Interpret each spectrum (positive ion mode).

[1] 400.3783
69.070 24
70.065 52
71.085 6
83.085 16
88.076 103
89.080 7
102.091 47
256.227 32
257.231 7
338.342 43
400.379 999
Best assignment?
C24H50NO3+; most likely C24H49NO3 as [M+H]+. No structure assigned. Likely class: Organonitrogen compounds. Estimated probability 0.71. Elutes at 9.7 min.
Annotated peaks: 69.070 = C5H9+; 70.065 = C4H8N+; 71.085 = C5H11+; 83.085 = C6H11+; 88.076 = C4H10NO+; 102.091 = C5H12NO+; 256.227 = C15H30NO2+ (C9H20O lost); 338.342 = C22H44NO+ (C2H6O2 lost); 400.379 = C24H50NO3+ (precursor)
Possible structures (probability): CCCCCCCCC=CCCCCCCCCN(CCO)CCOCCO as [M+H]+, p=34%; tris(2-hydroxyethyl)-[(Z)-octadec-9-enyl]azanium, CCCCCCCCC=CCCCCCCCC[N+](CCO)(CCO)CCO as [M]+, p=4%; other, p=62%

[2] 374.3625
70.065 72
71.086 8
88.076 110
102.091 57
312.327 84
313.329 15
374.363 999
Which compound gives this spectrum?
Tentatively 2-[hexadecyl-[2-(2-hydroxyethoxy)ethyl]amino]ethanol, CCCCCCCCCCCCCCCCN(CCO)CCOCCO or a related isomer (C22H47NO3, [M+H]+). Estimated probability 0.61. Elutes at 9.6 min.
Annotated peaks: 70.065 = C4H8N+; 71.086 = C5H11+; 88.076 = C4H10NO+; 102.091 = C5H12NO+; 312.327 = C20H42NO+ (C2H6O2 lost); 374.363 = C22H48NO3+ (precursor)
Possible structures for C22H47NO3 [M+H]+ (probability): 2-[hexadecyl-[2-(2-hydroxyethoxy)ethyl]amino]ethanol, CCCCCCCCCCCCCCCCN(CCO)CCOCCO, p=61%; other, p=39%

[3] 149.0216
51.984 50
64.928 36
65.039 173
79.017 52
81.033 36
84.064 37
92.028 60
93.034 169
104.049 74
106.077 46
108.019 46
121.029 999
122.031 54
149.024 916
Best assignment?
Low-mass fragments fit 93.034 C6H5O+, 65.039 C5H5+. No confident formula. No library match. Elutes at 11.7 min.

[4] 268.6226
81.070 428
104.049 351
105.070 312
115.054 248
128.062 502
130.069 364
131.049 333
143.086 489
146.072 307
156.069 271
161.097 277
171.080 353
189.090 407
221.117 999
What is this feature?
No confident formula. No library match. Elutes at 8.7 min.

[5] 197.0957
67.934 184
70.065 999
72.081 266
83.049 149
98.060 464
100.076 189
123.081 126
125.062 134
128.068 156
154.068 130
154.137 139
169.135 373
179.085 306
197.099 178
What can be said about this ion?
Losses from the precursor: H2O to 179.085. Low-mass fragments fit 123.081 C8H11O+, 72.081 C4H10N+. No confident formula. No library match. Elutes at 8.0 min.

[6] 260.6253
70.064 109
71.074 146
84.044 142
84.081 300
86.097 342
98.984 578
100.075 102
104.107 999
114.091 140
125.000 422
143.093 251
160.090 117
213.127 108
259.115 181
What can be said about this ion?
No confident formula. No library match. Elutes at 8.0 min.

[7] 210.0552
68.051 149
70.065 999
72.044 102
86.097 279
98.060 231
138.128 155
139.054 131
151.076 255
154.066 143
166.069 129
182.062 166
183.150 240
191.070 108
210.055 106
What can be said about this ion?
Composition C13H8NO2+; not identified further. This scan alone may not settle the call. Elutes at 7.3 min.

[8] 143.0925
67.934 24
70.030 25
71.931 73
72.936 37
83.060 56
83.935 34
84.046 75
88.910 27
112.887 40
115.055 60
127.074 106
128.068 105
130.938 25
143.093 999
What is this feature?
Tentative composition C5H11N4O+. This scan alone may not settle the call. Elutes at 20.1 min.

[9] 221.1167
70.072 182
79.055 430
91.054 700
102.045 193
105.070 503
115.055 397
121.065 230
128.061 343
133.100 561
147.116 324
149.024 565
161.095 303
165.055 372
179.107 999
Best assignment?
C13H17O3+; most likely C13H16O3 as [M+H]+. No structure assigned. Estimated probability 0.84. Elutes at 11.0 min.
Annotated peaks: 79.055 = C6H7+ (C7H10O3 lost); 91.054 = C7H7+ (C6H10O3 lost); 102.045 = C8H6+•; 105.070 = C8H9+ (C5H8O3 lost); 115.055 = C9H7+ (C4H10O3 lost); 121.065 = C8H9O+ (C5H8O2 lost); 147.116 = C11H15+ (C2H2O3 lost); 149.024 = C8H5O3+ (C5H12 lost); 161.095 = C11H13O+ (C2H4O2 lost); 165.055 = C9H9O3+ (C4H8 lost); 179.107 = C11H15O2+ (C2H2O lost)

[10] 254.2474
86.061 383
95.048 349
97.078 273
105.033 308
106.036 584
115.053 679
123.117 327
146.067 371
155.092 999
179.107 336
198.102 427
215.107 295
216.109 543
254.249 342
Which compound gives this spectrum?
Tentative composition C16H32NO+. This scan alone may not settle the call. Some main peaks are unassigned, so the spectrum may be mixed. Elutes at 8.0 min.

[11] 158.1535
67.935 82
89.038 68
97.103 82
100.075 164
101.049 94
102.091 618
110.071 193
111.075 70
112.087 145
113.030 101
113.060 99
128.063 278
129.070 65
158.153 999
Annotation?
C9H20NO+; most likely C9H19NO as [M+H]+. No structure assigned. Elutes at 8.3 min.

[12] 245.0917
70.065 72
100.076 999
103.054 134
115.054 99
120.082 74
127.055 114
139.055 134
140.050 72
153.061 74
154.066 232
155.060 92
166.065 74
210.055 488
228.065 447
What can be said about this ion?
Tentative composition C13H13N2O3+. Estimated probability 0.76. Elutes at 7.3 min.
Annotated peaks: 70.065 = C4H8N+ (C9H5NO3 lost); 103.054 = C8H7+ (C5H6N2O3 lost); 115.054 = C9H7+ (C4H6N2O3 lost); 127.055 = C10H7+ (C3H6N2O3 lost); 139.055 = C11H7+ (C2H6N2O3 lost); 140.050 = C10H6N+ (C3H7NO3 lost); 154.066 = C11H8N+ (C2H5NO3 lost); 155.060 = C10H7N2+ (C3H6O3 lost); 166.065 = C12H8N+ (CH5NO3 lost); 210.055 = C13H8NO2+ (H2O + NH3 lost); 228.065 = C13H10NO3+ (NH3 lost)

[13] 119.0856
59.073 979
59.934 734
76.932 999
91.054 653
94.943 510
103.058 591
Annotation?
Composition C9H11+; not identified further. This scan alone may not settle the call. Elutes at 9.8 min.

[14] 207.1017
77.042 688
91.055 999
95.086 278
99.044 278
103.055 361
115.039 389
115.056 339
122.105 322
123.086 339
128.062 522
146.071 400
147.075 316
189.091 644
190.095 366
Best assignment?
Losses from the precursor: H2O to 189.091. Low-mass fragments fit 146.071 C8H8N3+, 115.039 C5H7O3+, 103.055 C8H7+, 95.086 C7H11+, 91.055 C7H7+. No confident formula. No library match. Elutes at 7.8 min.

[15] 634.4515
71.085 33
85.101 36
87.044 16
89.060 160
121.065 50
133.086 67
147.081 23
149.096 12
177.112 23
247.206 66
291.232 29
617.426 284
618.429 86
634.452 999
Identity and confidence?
Tentatively Nonoxynol-9, CCCCCCCCCc1ccc(OCCOCCOCCOCCOCCOCCOCCOCCOCCO)cc1 (C33H60O10, [M+NH4]+). Likely class: Phenol ethers. Estimated probability 0.56. Elutes at 12.1 min.
Annotated peaks: 71.085 = C5H11+; 85.101 = C6H13+; 87.044 = C4H7O2+; 89.060 = C4H9O2+; 121.065 = C8H9O+; 133.086 = C6H13O3+; 147.081 = C10H11O+; 149.096 = C10H13O+; 177.112 = C8H17O4+; 247.206 = C17H27O+; 291.232 = C19H31O2+; 617.426 = C33H61O10+ (NH3 lost); 634.452 = C33H64NO10+ (precursor)
Possible structures for C33H60O10 [M+NH4]+ (probability): Nonoxynol-9, CCCCCCCCCc1ccc(OCCOCCOCCOCCOCCOCCOCCOCCOCCO)cc1, p=56%; CCC(C)CC(C)(CC)c1ccc(OCCOCCOCCOCCOCCOCCOCCOCCOCCO)cc1, p=4%; other, p=40%

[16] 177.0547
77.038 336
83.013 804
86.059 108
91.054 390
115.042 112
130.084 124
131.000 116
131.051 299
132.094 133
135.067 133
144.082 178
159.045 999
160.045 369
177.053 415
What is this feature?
C10H9O3+; most likely C10H8O3 as [M+H]+. No structure assigned. Estimated probability 0.84. Elutes at 7.9 min.
Annotated peaks: 77.038 = C6H5+ (C4H4O3 lost); 83.013 = C4H3O2+ (C6H6O lost); 91.054 = C7H7+ (C3H2O3 lost); 159.045 = C10H7O2+ (H2O lost); 177.053 = C10H9O3+ (precursor)

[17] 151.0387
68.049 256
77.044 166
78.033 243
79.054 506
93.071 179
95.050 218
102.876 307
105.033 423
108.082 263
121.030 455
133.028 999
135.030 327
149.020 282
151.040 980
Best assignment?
C8H7O3+; most likely C8H6O3 as [M+H]+. No structure assigned. Elutes at 7.9 min.

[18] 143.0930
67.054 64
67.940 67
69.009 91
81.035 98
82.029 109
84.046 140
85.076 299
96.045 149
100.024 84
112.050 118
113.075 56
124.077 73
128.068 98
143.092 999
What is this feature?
Low-mass fragments fit 112.050 C4H6N3O+, 96.045 C5H6NO+, 85.076 C4H9N2+, 82.029 C4H4NO+, 69.009 C2HN2O+, 67.054 C5H7+. No confident formula. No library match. Elutes at 9.9 min.

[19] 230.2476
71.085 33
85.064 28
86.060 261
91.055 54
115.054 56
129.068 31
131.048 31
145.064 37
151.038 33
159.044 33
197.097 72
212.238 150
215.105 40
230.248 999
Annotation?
Tentative composition C14H32NO+. Elutes at 7.8 min.

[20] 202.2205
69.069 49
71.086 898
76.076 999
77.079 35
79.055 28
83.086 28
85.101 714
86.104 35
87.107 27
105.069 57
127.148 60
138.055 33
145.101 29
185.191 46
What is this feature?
No confident formula. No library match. Elutes at 17.8 min.

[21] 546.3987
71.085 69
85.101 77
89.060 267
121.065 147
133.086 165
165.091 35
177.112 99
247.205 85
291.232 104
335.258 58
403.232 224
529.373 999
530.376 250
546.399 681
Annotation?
Tentatively CCCCCCCCCc1ccc(OCCOCCOCCOCCOCCOCCOCCO)cc1 or a related isomer (C29H52O8, [M+NH4]+). Estimated probability 0.52. Elutes at 12.1 min.
Annotated peaks: 71.085 = C5H11+; 85.101 = C6H13+; 121.065 = C8H9O+; 247.205 = C17H27O+; 291.232 = C19H31O2+; 403.232 = C20H35O8+ (C9H21N lost); 529.373 = C29H53O8+ (NH3 lost); 546.399 = C29H56NO8+ (precursor)
Possible structures for C29H52O8 [M+NH4]+ (probability): CCCCCCC(C)(C)c1ccc(OCCOCCOCCOCCOCCOCCOCCO)cc1, p=21%; CCCCCCCCCc1ccc(OCCOCCOCCOCCOCCOCCOCCO)cc1, p=12%; other, p=67%

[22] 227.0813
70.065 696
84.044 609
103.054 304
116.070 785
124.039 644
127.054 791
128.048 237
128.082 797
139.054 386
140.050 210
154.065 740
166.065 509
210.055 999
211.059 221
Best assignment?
Tentative composition C13H11N2O2+. Estimated probability 0.59. Elutes at 7.3 min.
Annotated peaks: 84.044 = C4H6NO+ (C9H5NO lost); 103.054 = C8H7+ (C5H4N2O2 lost); 124.039 = C6H6NO2+ (C7H5N lost); 127.054 = C10H7+ (C3H4N2O2 lost); 139.054 = C11H7+ (C2H4N2O2 lost); 140.050 = C10H6N+ (C3H5NO2 lost); 154.065 = C11H8N+ (C2H3NO2 lost); 166.065 = C12H8N+ (CH3NO2 lost); 210.055 = C13H8NO2+ (NH3 lost)

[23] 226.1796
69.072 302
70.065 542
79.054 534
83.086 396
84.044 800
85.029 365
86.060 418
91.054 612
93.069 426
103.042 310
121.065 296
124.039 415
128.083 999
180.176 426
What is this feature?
C13H24NO2+; most likely C13H23NO2 as [M+H]+. No structure assigned. Estimated probability 0.84. Elutes at 7.7 min.
Annotated peaks: 70.065 = C4H8N+ (C9H16O2 lost); 79.054 = C6H7+ (C7H17NO2 lost); 83.086 = C6H11+ (C7H13NO2 lost); 84.044 = C4H6NO+ (C9H18O lost); 85.029 = C4H5O2+ (C9H19N lost); 86.060 = C4H8NO+ (C9H16O lost); 91.054 = C7H7+ (C6H17NO2 lost); 121.065 = C8H9O+ (C5H15NO lost); 180.176 = C12H22N+ (CH2O2 lost)

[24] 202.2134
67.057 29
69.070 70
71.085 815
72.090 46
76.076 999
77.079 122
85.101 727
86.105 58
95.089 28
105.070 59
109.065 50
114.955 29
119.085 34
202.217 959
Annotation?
C12H28NO+; most likely C12H27NO as [M+H]+. No structure assigned. Estimated probability 0.87. Elutes at 15.1 min.
Annotated peaks: 69.070 = C5H9+ (C7H19NO lost); 71.085 = C5H11+ (C7H17NO lost); 76.076 = C3H10NO+ (C9H18 lost); 85.101 = C6H13+ (C6H15NO lost); 202.217 = C12H28NO+ (precursor)

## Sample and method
Organism or sample type: Penicillium citrinum
Mass spectrometer: impact II
Preparation in this study: Fungal extracts analyzed on a Bruker Impact II QTOF mass spectrometer.
Material: fungal extract
Project: Set of Amazonian fungal strains part 3
